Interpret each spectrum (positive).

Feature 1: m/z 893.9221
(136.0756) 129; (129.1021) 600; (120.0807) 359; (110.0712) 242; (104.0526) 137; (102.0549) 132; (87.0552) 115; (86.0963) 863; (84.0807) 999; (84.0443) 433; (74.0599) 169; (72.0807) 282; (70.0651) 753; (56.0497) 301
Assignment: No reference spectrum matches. Formula: undetermined. Low-mass fragments fit 136.0756 C8H10NO+, 110.0712 C5H8N3+, 102.0549 C4H8NO2+, 87.0552 C3H7N2O+, 86.0963 C5H12N+, 84.0807 C5H10N+, 84.0443 C4H6NO+, 74.0599 C3H8NO+, 72.0807 C4H10N+, 70.0651 C4H8N+, 56.0497 C3H6N+. Often a marker: 110.0712 (histidine immonium), 86.0963 (leucine or isoleucine immonium), 84.0807 (lysine or pipecolate immonium); isomers are possible. tR 5.1 min.

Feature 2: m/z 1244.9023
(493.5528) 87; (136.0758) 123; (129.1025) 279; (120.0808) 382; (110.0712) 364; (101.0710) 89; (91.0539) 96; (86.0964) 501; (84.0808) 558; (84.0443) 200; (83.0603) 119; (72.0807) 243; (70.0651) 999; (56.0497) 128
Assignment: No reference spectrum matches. Formula: undetermined. Low-mass fragments fit 136.0758 C8H10NO+, 110.0712 C5H8N3+, 101.0710 C4H9N2O+, 91.0539 C7H7+, 86.0964 C5H12N+, 84.0808 C5H10N+, 84.0443 C4H6NO+, 83.0603 C4H7N2+, 72.0807 C4H10N+, 70.0651 C4H8N+, 56.0497 C3H6N+. Often a marker: 110.0712 (histidine immonium), 86.0964 (leucine or isoleucine immonium), 84.0808 (lysine or pipecolate immonium); isomers are possible. tR 5.1 min.

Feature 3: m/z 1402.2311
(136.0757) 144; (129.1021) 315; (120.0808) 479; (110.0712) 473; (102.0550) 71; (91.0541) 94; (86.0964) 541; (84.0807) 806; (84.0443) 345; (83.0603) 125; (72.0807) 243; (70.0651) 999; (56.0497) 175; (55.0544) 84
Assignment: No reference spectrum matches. Formula: undetermined. Low-mass fragments fit 136.0757 C8H10NO+, 110.0712 C5H8N3+, 102.0550 C4H8NO2+, 91.0541 C7H7+, 86.0964 C5H12N+, 84.0807 C5H10N+, 84.0443 C4H6NO+, 83.0603 C4H7N2+, 72.0807 C4H10N+, 70.0651 C4H8N+, 56.0497 C3H6N+, 55.0544 C4H7+. Often a marker: 110.0712 (histidine immonium), 86.0964 (leucine or isoleucine immonium), 84.0807 (lysine or pipecolate immonium); isomers are possible. tR 5.1 min.

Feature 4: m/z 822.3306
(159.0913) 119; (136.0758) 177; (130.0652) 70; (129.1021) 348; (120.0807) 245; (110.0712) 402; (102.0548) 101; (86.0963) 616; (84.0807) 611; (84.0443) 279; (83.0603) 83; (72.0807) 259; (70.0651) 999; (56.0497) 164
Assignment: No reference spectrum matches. Formula: undetermined. Low-mass fragments fit 159.0913 C10H11N2+, 136.0758 C8H10NO+, 130.0652 C9H8N+, 110.0712 C5H8N3+, 102.0548 C4H8NO2+, 86.0963 C5H12N+, 84.0807 C5H10N+, 84.0443 C4H6NO+, 83.0603 C4H7N2+, 72.0807 C4H10N+, 70.0651 C4H8N+, 56.0497 C3H6N+. Often a marker: 136.0758 (tyrosine immonium), 110.0712 (histidine immonium), 86.0963 (leucine or isoleucine immonium); isomers are possible. tR 5.1 min.

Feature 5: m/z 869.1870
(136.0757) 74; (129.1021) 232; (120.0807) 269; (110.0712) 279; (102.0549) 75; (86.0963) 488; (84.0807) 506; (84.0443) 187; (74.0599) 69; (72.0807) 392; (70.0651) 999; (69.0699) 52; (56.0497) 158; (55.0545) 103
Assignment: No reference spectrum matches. Formula: undetermined. Low-mass fragments fit 136.0757 C8H10NO+, 110.0712 C5H8N3+, 102.0549 C4H8NO2+, 86.0963 C5H12N+, 84.0807 C5H10N+, 84.0443 C4H6NO+, 74.0599 C3H8NO+, 72.0807 C4H10N+, 70.0651 C4H8N+, 69.0699 C5H9+, 56.0497 C3H6N+, 55.0545 C4H7+. Often a marker: 110.0712 (histidine immonium), 86.0963 (leucine or isoleucine immonium), 84.0807 (lysine or pipecolate immonium); isomers are possible. tR 5.1 min.

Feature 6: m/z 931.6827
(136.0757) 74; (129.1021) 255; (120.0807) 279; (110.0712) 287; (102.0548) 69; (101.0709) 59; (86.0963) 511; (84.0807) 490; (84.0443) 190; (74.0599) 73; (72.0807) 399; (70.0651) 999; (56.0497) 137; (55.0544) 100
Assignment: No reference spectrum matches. Formula: undetermined. Low-mass fragments fit 136.0757 C8H10NO+, 110.0712 C5H8N3+, 102.0548 C4H8NO2+, 101.0709 C4H9N2O+, 86.0963 C5H12N+, 84.0807 C5H10N+, 84.0443 C4H6NO+, 74.0599 C3H8NO+, 72.0807 C4H10N+, 70.0651 C4H8N+, 56.0497 C3H6N+, 55.0544 C4H7+. Often a marker: 110.0712 (histidine immonium), 86.0963 (leucine or isoleucine immonium), 84.0807 (lysine or pipecolate immonium); isomers are possible. tR 5.1 min.

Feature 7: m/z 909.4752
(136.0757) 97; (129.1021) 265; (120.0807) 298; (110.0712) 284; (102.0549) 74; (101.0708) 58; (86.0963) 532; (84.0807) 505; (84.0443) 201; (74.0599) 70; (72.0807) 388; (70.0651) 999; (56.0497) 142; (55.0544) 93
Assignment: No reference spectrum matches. Formula: undetermined. Low-mass fragments fit 136.0757 C8H10NO+, 110.0712 C5H8N3+, 102.0549 C4H8NO2+, 101.0708 C4H9N2O+, 86.0963 C5H12N+, 84.0807 C5H10N+, 84.0443 C4H6NO+, 74.0599 C3H8NO+, 72.0807 C4H10N+, 70.0651 C4H8N+, 56.0497 C3H6N+, 55.0544 C4H7+. Often a marker: 110.0712 (histidine immonium), 86.0963 (leucine or isoleucine immonium), 84.0807 (lysine or pipecolate immonium); isomers are possible. tR 5.1 min.

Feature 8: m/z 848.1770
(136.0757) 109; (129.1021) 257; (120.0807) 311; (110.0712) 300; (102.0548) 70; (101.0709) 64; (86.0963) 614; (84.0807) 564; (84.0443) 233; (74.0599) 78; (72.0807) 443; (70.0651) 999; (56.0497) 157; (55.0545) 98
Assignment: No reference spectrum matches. Formula: undetermined. Low-mass fragments fit 136.0757 C8H10NO+, 110.0712 C5H8N3+, 102.0548 C4H8NO2+, 101.0709 C4H9N2O+, 86.0963 C5H12N+, 84.0807 C5H10N+, 84.0443 C4H6NO+, 74.0599 C3H8NO+, 72.0807 C4H10N+, 70.0651 C4H8N+, 56.0497 C3H6N+, 55.0545 C4H7+. Often a marker: 110.0712 (histidine immonium), 86.0963 (leucine or isoleucine immonium), 84.0807 (lysine or pipecolate immonium); isomers are possible. tR 5.1 min.

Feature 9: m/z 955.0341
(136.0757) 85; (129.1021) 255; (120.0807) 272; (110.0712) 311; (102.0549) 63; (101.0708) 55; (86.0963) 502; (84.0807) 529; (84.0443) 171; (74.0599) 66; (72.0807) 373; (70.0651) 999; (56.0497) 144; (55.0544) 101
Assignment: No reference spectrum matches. Formula: undetermined. Low-mass fragments fit 136.0757 C8H10NO+, 110.0712 C5H8N3+, 102.0549 C4H8NO2+, 101.0708 C4H9N2O+, 86.0963 C5H12N+, 84.0807 C5H10N+, 84.0443 C4H6NO+, 74.0599 C3H8NO+, 72.0807 C4H10N+, 70.0651 C4H8N+, 56.0497 C3H6N+, 55.0544 C4H7+. Often a marker: 110.0712 (histidine immonium), 86.0963 (leucine or isoleucine immonium), 84.0807 (lysine or pipecolate immonium); isomers are possible. tR 5.1 min.

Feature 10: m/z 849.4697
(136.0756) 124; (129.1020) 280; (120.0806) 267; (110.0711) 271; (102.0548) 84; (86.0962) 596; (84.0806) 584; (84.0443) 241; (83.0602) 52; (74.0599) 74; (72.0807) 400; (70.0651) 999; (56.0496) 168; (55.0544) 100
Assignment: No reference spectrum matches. Formula: undetermined. Low-mass fragments fit 136.0756 C8H10NO+, 110.0711 C5H8N3+, 102.0548 C4H8NO2+, 86.0962 C5H12N+, 84.0806 C5H10N+, 84.0443 C4H6NO+, 83.0602 C4H7N2+, 74.0599 C3H8NO+, 72.0807 C4H10N+, 70.0651 C4H8N+, 56.0496 C3H6N+, 55.0544 C4H7+. Often a marker: 110.0711 (histidine immonium), 86.0962 (leucine or isoleucine immonium), 84.0806 (lysine or pipecolate immonium); isomers are possible. tR 5.1 min.

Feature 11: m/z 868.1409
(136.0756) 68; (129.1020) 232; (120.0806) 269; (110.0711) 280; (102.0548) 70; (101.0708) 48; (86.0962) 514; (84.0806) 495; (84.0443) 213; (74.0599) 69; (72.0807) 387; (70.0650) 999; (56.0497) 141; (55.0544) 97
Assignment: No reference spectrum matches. Formula: undetermined. Low-mass fragments fit 136.0756 C8H10NO+, 110.0711 C5H8N3+, 102.0548 C4H8NO2+, 86.0962 C5H12N+, 84.0806 C5H10N+, 84.0443 C4H6NO+, 74.0599 C3H8NO+, 72.0807 C4H10N+, 70.0650 C4H8N+, 56.0497 C3H6N+, 55.0544 C4H7+. Often a marker: 110.0711 (histidine immonium), 86.0962 (leucine or isoleucine immonium), 84.0806 (lysine or pipecolate immonium); isomers are possible. tR 5.1 min.

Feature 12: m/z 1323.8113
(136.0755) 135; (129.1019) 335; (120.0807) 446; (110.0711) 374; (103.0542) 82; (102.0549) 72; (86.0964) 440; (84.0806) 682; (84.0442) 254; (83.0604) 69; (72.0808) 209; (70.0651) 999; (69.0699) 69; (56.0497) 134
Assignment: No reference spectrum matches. Formula: undetermined. Low-mass fragments fit 136.0755 C8H10NO+, 110.0711 C5H8N3+, 103.0542 C8H7+, 102.0549 C4H8NO2+, 86.0964 C5H12N+, 84.0806 C5H10N+, 84.0442 C4H6NO+, 83.0604 C4H7N2+, 72.0808 C4H10N+, 70.0651 C4H8N+, 69.0699 C5H9+, 56.0497 C3H6N+. Often a marker: 110.0711 (histidine immonium), 86.0964 (leucine or isoleucine immonium), 84.0806 (lysine or pipecolate immonium); isomers are possible. tR 5.1 min.

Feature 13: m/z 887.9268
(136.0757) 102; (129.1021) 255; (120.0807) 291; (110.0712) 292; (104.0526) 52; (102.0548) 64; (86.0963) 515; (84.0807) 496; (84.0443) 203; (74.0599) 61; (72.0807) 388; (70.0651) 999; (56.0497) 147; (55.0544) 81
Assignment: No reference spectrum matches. Formula: undetermined. Low-mass fragments fit 136.0757 C8H10NO+, 110.0712 C5H8N3+, 102.0548 C4H8NO2+, 86.0963 C5H12N+, 84.0807 C5H10N+, 84.0443 C4H6NO+, 74.0599 C3H8NO+, 72.0807 C4H10N+, 70.0651 C4H8N+, 56.0497 C3H6N+, 55.0544 C4H7+. Often a marker: 110.0712 (histidine immonium), 86.0963 (leucine or isoleucine immonium), 84.0807 (lysine or pipecolate immonium); isomers are possible. tR 5.1 min.

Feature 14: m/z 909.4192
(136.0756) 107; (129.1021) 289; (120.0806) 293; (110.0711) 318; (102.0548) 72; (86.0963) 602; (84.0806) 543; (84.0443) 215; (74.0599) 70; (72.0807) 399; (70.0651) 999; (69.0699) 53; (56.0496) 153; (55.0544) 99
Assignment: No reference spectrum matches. Formula: undetermined. Low-mass fragments fit 136.0756 C8H10NO+, 110.0711 C5H8N3+, 102.0548 C4H8NO2+, 86.0963 C5H12N+, 84.0806 C5H10N+, 84.0443 C4H6NO+, 74.0599 C3H8NO+, 72.0807 C4H10N+, 70.0651 C4H8N+, 69.0699 C5H9+, 56.0496 C3H6N+, 55.0544 C4H7+. Often a marker: 110.0711 (histidine immonium), 86.0963 (leucine or isoleucine immonium), 84.0806 (lysine or pipecolate immonium); isomers are possible. tR 5.2 min.

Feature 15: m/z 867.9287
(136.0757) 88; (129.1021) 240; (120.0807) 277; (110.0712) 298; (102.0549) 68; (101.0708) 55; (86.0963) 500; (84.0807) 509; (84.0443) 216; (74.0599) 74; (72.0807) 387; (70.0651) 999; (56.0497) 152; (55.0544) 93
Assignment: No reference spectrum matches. Formula: undetermined. Low-mass fragments fit 136.0757 C8H10NO+, 110.0712 C5H8N3+, 102.0549 C4H8NO2+, 101.0708 C4H9N2O+, 86.0963 C5H12N+, 84.0807 C5H10N+, 84.0443 C4H6NO+, 74.0599 C3H8NO+, 72.0807 C4H10N+, 70.0651 C4H8N+, 56.0497 C3H6N+, 55.0544 C4H7+. Often a marker: 110.0712 (histidine immonium), 86.0963 (leucine or isoleucine immonium), 84.0807 (lysine or pipecolate immonium); isomers are possible. tR 5.2 min.

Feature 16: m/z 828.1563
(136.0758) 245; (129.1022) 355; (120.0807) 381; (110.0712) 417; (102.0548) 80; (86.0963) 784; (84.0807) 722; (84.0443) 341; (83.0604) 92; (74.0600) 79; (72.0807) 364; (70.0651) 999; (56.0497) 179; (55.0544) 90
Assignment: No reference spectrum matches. Formula: undetermined. Low-mass fragments fit 136.0758 C8H10NO+, 110.0712 C5H8N3+, 102.0548 C4H8NO2+, 86.0963 C5H12N+, 84.0807 C5H10N+, 84.0443 C4H6NO+, 83.0604 C4H7N2+, 74.0600 C3H8NO+, 72.0807 C4H10N+, 70.0651 C4H8N+, 56.0497 C3H6N+, 55.0544 C4H7+. Often a marker: 136.0758 (tyrosine immonium), 110.0712 (histidine immonium), 86.0963 (leucine or isoleucine immonium); isomers are possible. tR 5.2 min.

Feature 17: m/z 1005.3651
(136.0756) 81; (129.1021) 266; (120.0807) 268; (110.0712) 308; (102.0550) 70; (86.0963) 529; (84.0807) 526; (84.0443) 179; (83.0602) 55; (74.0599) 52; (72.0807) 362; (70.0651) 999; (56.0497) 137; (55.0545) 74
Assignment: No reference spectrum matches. Formula: undetermined. Low-mass fragments fit 136.0756 C8H10NO+, 110.0712 C5H8N3+, 102.0550 C4H8NO2+, 86.0963 C5H12N+, 84.0807 C5H10N+, 84.0443 C4H6NO+, 83.0602 C4H7N2+, 74.0599 C3H8NO+, 72.0807 C4H10N+, 70.0651 C4H8N+, 56.0497 C3H6N+, 55.0545 C4H7+. Often a marker: 110.0712 (histidine immonium), 86.0963 (leucine or isoleucine immonium), 84.0807 (lysine or pipecolate immonium); isomers are possible. tR 5.2 min.

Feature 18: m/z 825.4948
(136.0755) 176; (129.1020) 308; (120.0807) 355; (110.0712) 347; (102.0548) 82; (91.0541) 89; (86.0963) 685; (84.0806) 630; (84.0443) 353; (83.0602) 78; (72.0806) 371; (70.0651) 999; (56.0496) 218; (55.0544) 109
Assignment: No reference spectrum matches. Formula: undetermined. Low-mass fragments fit 136.0755 C8H10NO+, 110.0712 C5H8N3+, 102.0548 C4H8NO2+, 91.0541 C7H7+, 86.0963 C5H12N+, 84.0806 C5H10N+, 84.0443 C4H6NO+, 83.0602 C4H7N2+, 72.0806 C4H10N+, 70.0651 C4H8N+, 56.0496 C3H6N+, 55.0544 C4H7+. Often a marker: 136.0755 (tyrosine immonium), 110.0712 (histidine immonium), 86.0963 (leucine or isoleucine immonium); isomers are possible. tR 5.2 min.

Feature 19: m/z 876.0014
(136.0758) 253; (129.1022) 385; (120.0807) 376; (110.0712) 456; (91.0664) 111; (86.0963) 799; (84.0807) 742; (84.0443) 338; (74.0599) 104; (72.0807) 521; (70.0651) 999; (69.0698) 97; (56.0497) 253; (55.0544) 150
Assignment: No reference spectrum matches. Formula: undetermined. Low-mass fragments fit 136.0758 C8H10NO+, 110.0712 C5H8N3+, 86.0963 C5H12N+, 84.0807 C5H10N+, 84.0443 C4H6NO+, 74.0599 C3H8NO+, 72.0807 C4H10N+, 70.0651 C4H8N+, 69.0698 C5H9+, 56.0497 C3H6N+, 55.0544 C4H7+. Often a marker: 136.0758 (tyrosine immonium), 110.0712 (histidine immonium), 86.0963 (leucine or isoleucine immonium); isomers are possible. tR 5.2 min.

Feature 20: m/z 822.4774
(136.0756) 251 C8H10NO+; (129.1021) 463; (120.0807) 276; (110.0712) 414 C5H8N3+; (102.0549) 105 C4H8NO2+; (86.0963) 859 C5H12N+; (84.0807) 841 C5H10N+; (84.0443) 348 C4H6NO+; (83.0602) 85 C4H7N2+; (74.0599) 102 C3H8NO+; (72.0807) 432 C4H10N+; (70.0651) 999 C4H8N+; (56.0497) 230 C3H6N+; (55.0545) 122 C4H7+
Assignment: Best ion formula, uncertain: C43H64N7O9+. This scan alone may not settle the call. tR 5.2 min.

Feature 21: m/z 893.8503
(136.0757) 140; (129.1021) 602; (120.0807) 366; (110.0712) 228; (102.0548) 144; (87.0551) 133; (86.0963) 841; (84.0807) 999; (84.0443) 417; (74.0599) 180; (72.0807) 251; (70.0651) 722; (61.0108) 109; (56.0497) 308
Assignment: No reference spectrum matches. Formula: undetermined. Low-mass fragments fit 136.0757 C8H10NO+, 110.0712 C5H8N3+, 102.0548 C4H8NO2+, 87.0551 C3H7N2O+, 86.0963 C5H12N+, 84.0807 C5H10N+, 84.0443 C4H6NO+, 74.0599 C3H8NO+, 72.0807 C4H10N+, 70.0651 C4H8N+, 56.0497 C3H6N+. Often a marker: 110.0712 (histidine immonium), 86.0963 (leucine or isoleucine immonium), 84.0807 (lysine or pipecolate immonium); isomers are possible. tR 5.2 min.

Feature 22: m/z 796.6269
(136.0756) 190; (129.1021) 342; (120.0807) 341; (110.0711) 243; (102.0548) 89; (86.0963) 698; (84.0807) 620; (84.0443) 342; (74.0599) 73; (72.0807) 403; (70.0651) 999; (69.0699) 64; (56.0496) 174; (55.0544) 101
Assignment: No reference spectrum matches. Formula: undetermined. Low-mass fragments fit 136.0756 C8H10NO+, 110.0711 C5H8N3+, 102.0548 C4H8NO2+, 86.0963 C5H12N+, 84.0807 C5H10N+, 84.0443 C4H6NO+, 74.0599 C3H8NO+, 72.0807 C4H10N+, 70.0651 C4H8N+, 69.0699 C5H9+, 56.0496 C3H6N+, 55.0544 C4H7+. Often a marker: 136.0756 (tyrosine immonium), 110.0711 (histidine immonium), 86.0963 (leucine or isoleucine immonium); isomers are possible. tR 5.2 min.

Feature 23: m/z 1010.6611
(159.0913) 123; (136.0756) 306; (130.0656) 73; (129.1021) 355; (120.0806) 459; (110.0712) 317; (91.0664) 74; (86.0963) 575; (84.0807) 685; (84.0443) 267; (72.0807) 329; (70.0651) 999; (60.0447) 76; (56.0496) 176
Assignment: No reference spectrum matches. Formula: undetermined. Low-mass fragments fit 159.0913 C10H11N2+, 136.0756 C8H10NO+, 130.0656 C9H8N+, 110.0712 C5H8N3+, 86.0963 C5H12N+, 84.0807 C5H10N+, 84.0443 C4H6NO+, 72.0807 C4H10N+, 70.0651 C4H8N+, 60.0447 C2H6NO+, 56.0496 C3H6N+. Often a marker: 136.0756 (tyrosine immonium), 110.0712 (histidine immonium), 86.0963 (leucine or isoleucine immonium); isomers are possible. tR 5.2 min.

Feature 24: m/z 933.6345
(159.0914) 94 C10H11N2+; (136.0756) 208 C8H10NO+; (129.1021) 342; (120.0807) 450; (110.0712) 387; (102.0548) 76 C4H8NO2+; (101.0708) 74 C4H9N2O+; (86.0963) 643 C5H12N+; (84.0807) 659 C5H10N+; (84.0443) 288 C4H6NO+; (72.0807) 375 C4H10N+; (70.0651) 999 C4H8N+; (56.0497) 210 C3H6N+; (55.0544) 99 C4H7+
Assignment: A weak lead: CAR 18:2;O2, C25H45NO6, [2M+Na]+. This ion alone may not settle the call. tR 5.2 min.

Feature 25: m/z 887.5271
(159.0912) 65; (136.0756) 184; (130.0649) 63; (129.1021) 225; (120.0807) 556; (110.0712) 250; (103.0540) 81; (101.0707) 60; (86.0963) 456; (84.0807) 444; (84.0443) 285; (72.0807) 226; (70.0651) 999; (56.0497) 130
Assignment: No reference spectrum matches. Formula: undetermined. Low-mass fragments fit 159.0912 C10H11N2+, 136.0756 C8H10NO+, 130.0649 C9H8N+, 110.0712 C5H8N3+, 103.0540 C8H7+, 101.0707 C4H9N2O+, 86.0963 C5H12N+, 84.0807 C5H10N+, 84.0443 C4H6NO+, 72.0807 C4H10N+, 70.0651 C4H8N+, 56.0497 C3H6N+. Often a marker: 136.0756 (tyrosine immonium), 110.0712 (histidine immonium), 86.0963 (leucine or isoleucine immonium); isomers are possible. tR 5.2 min.

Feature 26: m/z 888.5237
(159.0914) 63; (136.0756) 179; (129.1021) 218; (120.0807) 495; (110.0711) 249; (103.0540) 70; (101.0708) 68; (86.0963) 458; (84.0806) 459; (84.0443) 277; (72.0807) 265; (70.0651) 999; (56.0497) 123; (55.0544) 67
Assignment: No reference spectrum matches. Formula: undetermined. Low-mass fragments fit 159.0914 C10H11N2+, 136.0756 C8H10NO+, 110.0711 C5H8N3+, 103.0540 C8H7+, 101.0708 C4H9N2O+, 86.0963 C5H12N+, 84.0806 C5H10N+, 84.0443 C4H6NO+, 72.0807 C4H10N+, 70.0651 C4H8N+, 56.0497 C3H6N+, 55.0544 C4H7+. Often a marker: 136.0756 (tyrosine immonium), 110.0711 (histidine immonium), 86.0963 (leucine or isoleucine immonium); isomers are possible. tR 5.2 min.

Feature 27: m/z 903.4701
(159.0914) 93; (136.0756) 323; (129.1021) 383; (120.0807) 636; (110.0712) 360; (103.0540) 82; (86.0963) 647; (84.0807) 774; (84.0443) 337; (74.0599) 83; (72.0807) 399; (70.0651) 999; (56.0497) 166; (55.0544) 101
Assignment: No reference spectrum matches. Formula: undetermined. Low-mass fragments fit 159.0914 C10H11N2+, 136.0756 C8H10NO+, 110.0712 C5H8N3+, 103.0540 C8H7+, 86.0963 C5H12N+, 84.0807 C5H10N+, 84.0443 C4H6NO+, 74.0599 C3H8NO+, 72.0807 C4H10N+, 70.0651 C4H8N+, 56.0497 C3H6N+, 55.0544 C4H7+. Often a marker: 136.0756 (tyrosine immonium), 110.0712 (histidine immonium), 86.0963 (leucine or isoleucine immonium); isomers are possible. tR 5.2 min.

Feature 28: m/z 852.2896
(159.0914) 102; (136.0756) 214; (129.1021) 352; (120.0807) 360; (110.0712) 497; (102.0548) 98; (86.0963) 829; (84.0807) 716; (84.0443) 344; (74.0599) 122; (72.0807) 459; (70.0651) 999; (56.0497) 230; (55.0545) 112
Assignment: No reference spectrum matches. Formula: undetermined. Low-mass fragments fit 159.0914 C10H11N2+, 136.0756 C8H10NO+, 110.0712 C5H8N3+, 102.0548 C4H8NO2+, 86.0963 C5H12N+, 84.0807 C5H10N+, 84.0443 C4H6NO+, 74.0599 C3H8NO+, 72.0807 C4H10N+, 70.0651 C4H8N+, 56.0497 C3H6N+, 55.0545 C4H7+. Often a marker: 136.0756 (tyrosine immonium), 110.0712 (histidine immonium), 86.0963 (leucine or isoleucine immonium); isomers are possible. tR 5.2 min.

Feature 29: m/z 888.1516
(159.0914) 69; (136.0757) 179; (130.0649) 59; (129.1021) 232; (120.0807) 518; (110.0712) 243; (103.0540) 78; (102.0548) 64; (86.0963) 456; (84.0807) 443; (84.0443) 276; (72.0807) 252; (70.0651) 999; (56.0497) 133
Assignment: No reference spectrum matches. Formula: undetermined. Low-mass fragments fit 159.0914 C10H11N2+, 136.0757 C8H10NO+, 130.0649 C9H8N+, 110.0712 C5H8N3+, 103.0540 C8H7+, 102.0548 C4H8NO2+, 86.0963 C5H12N+, 84.0807 C5H10N+, 84.0443 C4H6NO+, 72.0807 C4H10N+, 70.0651 C4H8N+, 56.0497 C3H6N+. Often a marker: 136.0757 (tyrosine immonium), 110.0712 (histidine immonium), 86.0963 (leucine or isoleucine immonium); isomers are possible. tR 5.2 min.

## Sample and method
Organism: Mus musculus
MS platform: Q Exactive
Sample metadata: extract: 70% methanol; material: liver
Title: BAAT knockout mouse metabolome
Tags: Mouse, bile acid, BAAT
Repository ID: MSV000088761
